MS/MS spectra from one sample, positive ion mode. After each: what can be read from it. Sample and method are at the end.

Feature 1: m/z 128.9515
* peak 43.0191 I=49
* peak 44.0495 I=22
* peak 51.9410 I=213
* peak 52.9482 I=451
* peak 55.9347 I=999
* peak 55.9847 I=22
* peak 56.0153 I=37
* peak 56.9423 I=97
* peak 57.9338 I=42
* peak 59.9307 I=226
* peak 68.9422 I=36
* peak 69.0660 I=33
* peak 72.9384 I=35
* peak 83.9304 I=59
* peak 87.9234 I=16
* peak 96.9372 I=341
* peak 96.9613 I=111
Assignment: Reads as inorganic or metal-containing ion.

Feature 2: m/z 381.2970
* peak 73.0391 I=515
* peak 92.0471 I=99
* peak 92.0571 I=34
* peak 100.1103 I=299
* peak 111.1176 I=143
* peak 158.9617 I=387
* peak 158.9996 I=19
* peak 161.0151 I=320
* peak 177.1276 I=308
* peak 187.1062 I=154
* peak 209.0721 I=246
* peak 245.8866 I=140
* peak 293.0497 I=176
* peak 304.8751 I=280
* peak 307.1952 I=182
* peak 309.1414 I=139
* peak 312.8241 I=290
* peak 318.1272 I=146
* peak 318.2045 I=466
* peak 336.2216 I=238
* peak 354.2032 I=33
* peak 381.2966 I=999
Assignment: Fragments with one fitting formula: 111.1176 C8H15+, 73.0391 C2H5N2O+. No formula scored well. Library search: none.

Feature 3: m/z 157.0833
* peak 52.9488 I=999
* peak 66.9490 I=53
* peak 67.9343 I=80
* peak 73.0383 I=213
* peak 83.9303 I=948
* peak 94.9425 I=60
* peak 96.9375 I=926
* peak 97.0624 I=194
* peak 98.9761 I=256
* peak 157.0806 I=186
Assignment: Reads as inorganic or metal-containing ion.

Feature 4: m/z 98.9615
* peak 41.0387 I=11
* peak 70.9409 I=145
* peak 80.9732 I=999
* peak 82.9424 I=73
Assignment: Reads as inorganic or metal-containing ion.

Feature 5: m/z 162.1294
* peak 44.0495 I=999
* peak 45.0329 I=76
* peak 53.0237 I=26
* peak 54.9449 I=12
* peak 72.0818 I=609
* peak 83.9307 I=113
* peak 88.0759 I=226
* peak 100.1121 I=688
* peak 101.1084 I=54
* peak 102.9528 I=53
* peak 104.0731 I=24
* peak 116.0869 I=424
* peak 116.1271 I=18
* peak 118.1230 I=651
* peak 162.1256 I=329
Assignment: Mass differences fit C2H6O to 116.0869. Fragments with one fitting formula: 100.1121 C6H14N+, 44.0495 C2H6N+. No formula scored well. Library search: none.

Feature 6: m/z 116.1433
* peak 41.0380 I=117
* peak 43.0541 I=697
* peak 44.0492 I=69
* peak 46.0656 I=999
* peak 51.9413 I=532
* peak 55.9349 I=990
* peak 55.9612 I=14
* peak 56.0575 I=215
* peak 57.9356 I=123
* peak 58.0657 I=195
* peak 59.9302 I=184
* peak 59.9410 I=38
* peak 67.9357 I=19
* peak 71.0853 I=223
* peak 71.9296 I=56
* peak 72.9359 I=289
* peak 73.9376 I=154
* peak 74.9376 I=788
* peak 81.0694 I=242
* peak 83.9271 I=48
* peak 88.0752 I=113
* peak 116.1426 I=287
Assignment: C7H18N+; most likely C7H17N as [M+H]+. No structure assigned. Some main peaks are unassigned, so the spectrum may be mixed.

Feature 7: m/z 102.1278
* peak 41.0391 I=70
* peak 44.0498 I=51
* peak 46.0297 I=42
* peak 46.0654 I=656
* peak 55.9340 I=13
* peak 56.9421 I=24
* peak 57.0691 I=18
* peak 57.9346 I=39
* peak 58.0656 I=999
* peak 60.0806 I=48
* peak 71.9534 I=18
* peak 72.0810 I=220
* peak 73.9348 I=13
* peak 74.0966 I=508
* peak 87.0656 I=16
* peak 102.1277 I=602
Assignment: Likely Triethylamine, CCN(CC)CC (C6H15N, [M+H]+). Likely class: Organonitrogen compounds.
Annotated peaks: 41.0391 = C3H5+ loss of C3H11N | 44.0498 = C2H6N+ loss of C4H10 | 46.0654 = C2H8N+ loss of C4H8 | 58.0656 = C3H8N+ loss of C3H8 | 60.0806 = C3H10N+ loss of C3H6 | 72.0810 = C4H10N+ loss of C2H6 | 74.0966 = C4H12N+ loss of C2H4 | 102.1277 = C6H16N+ (precursor)
Possible structures for C6H15N [M+H]+ (probability): Triethylamine, CCN(CC)CC 0.80 | not listed 0.20

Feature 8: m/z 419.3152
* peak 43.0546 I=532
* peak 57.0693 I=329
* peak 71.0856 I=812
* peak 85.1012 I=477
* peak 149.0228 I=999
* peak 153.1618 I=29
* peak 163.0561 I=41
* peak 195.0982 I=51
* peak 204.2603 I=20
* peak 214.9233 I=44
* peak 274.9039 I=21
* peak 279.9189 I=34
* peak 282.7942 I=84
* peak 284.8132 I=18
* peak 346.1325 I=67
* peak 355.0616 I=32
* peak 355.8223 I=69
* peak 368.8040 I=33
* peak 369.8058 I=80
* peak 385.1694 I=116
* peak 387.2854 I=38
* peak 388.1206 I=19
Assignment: [M+H]+ of C26H42O4; a weak lead is Diisononyl phthalate, CC(C)CCCCCCOC(=O)c1ccccc1C(=O)OCCCCCCC(C)C or something close to it. Likely class: Benzene and substituted derivatives.
Annotated peaks: 43.0546 = C3H7+ | 57.0693 = C4H9+ | 71.0856 = C5H11+ | 85.1012 = C6H13+ | 149.0228 = C8H5O3+
Possible structures for C26H42O4 [M+H]+ (probability): Diisononyl phthalate, CC(C)CCCCCCOC(=O)c1ccccc1C(=O)OCCCCCCC(C)C 0.69 | Bis(3,5,5-trimethylhexyl) phthalate, CC(CCOC(=O)c1ccccc1C(=O)OCCC(C)CC(C)(C)C)CC(C)(C)C 0.08 | not listed 0.23

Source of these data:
Species: Homo sapiens
Instrument: 6545 Q-TOF LC/MS
Dataset: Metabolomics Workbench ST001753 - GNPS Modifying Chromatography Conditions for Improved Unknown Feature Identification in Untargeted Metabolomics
